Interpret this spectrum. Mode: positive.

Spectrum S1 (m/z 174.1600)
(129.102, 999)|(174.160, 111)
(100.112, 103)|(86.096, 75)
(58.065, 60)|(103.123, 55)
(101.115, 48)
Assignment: Tentative composition C8H20N3O+. (p = 0.66). Eluted at 9.4 min.
Fragment ions: 174.160 C8H20N3O+ precursor; 129.102 C6H13N2O+ (C2H7N lost); 103.123 C5H15N2+ (C3H5NO lost); 100.112 C6H14N+ (C2H6N2O lost); 86.096 C5H12N+ (C3H8N2O lost); 58.065 C3H8N+ (C5H12N2O lost)

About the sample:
Source: Mus musculus
Acquired on: Q Exactive
Study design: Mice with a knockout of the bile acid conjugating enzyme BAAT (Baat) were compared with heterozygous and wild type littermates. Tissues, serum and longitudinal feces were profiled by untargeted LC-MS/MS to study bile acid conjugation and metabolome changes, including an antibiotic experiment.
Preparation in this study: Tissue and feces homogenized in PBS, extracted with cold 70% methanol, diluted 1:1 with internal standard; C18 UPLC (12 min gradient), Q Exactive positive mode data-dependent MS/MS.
Material: gallbladder
Genotype: Baat knockout
Extract: 70% methanol
Project: BAAT knockout mouse metabolome
